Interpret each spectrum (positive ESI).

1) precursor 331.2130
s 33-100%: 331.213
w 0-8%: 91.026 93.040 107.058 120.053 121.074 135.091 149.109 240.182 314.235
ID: By mass alone: 135.091 C8H11N2+. Formula: undetermined. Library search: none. tR 5.8 min.

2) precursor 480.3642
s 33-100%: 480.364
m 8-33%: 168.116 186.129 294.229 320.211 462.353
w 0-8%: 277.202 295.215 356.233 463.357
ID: Losses from the precursor: H2O to 462.353. Formula: undetermined. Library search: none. tR 5.5 min.

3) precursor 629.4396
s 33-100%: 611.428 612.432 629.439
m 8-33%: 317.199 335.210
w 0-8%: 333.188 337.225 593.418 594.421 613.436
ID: Ion formula probably C36H62NaO7+. tR 5.9 min.
Assigned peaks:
  m/z 629.439 C36H62NaO7+ (precursor)
  m/z 611.428 C36H60NaO6+ loss of H2O
  m/z 333.188 C14H30NaO7+

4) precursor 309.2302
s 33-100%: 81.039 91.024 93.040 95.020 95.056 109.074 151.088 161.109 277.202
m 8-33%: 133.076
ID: Losses from the precursor: CH4O to 277.202. By mass alone: 133.076 C8H9N2+. Formula: undetermined. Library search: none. tR 5.8 min.

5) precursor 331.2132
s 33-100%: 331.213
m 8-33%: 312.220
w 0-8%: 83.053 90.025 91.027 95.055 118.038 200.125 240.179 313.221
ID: Formula: undetermined. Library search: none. tR 5.8 min.

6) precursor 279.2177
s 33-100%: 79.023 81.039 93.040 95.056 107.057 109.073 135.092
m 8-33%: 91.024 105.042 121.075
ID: By mass alone: 135.092 C8H11N2+. Formula: undetermined. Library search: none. tR 5.8 min.

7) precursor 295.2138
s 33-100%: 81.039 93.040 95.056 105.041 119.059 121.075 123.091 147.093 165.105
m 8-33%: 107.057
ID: By mass alone: 123.091 C7H11N2+. Formula: undetermined. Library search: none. tR 5.9 min.

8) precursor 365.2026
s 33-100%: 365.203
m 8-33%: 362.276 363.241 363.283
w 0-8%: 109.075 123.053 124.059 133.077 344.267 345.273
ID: Formula: undetermined. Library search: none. tR 5.6 min.

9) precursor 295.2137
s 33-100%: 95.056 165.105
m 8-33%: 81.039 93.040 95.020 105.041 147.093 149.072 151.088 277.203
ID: Losses from the precursor: H2O to 277.203. Formula: undetermined. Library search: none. tR 5.8 min.

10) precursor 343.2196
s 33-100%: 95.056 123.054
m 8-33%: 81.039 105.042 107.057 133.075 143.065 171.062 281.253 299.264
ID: By mass alone: 133.075 C8H9N2+. Formula: undetermined. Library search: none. tR 5.6 min.

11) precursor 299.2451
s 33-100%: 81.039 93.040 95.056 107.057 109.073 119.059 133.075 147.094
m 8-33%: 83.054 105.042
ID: Formula: undetermined. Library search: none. tR 5.6 min.

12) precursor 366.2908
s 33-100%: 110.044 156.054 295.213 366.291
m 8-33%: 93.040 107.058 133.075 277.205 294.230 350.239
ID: Formula: undetermined. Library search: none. tR 5.7 min.

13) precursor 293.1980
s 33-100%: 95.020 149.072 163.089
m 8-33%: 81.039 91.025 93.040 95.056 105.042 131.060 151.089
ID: By mass alone: 131.060 C8H7N2+. Formula: undetermined. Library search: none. tR 5.7 min.

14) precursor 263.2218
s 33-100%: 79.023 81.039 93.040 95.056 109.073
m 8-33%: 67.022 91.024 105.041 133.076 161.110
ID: Ion formula probably C14H31O4+. May be an in-source fragment. Some main peaks are unassigned, so the spectrum may be mixed. tR 5.7 min.

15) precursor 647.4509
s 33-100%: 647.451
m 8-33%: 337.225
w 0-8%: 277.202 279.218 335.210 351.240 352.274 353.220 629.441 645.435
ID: Losses from the precursor: H2O to 629.441. Formula: undetermined. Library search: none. tR 5.6 min.

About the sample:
Organism listed for the study: Several mushrooms species
Acquired on: impact HD
This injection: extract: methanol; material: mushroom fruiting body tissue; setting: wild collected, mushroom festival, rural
Data set: Mount Pisgah Mushrooms 2019 Samples
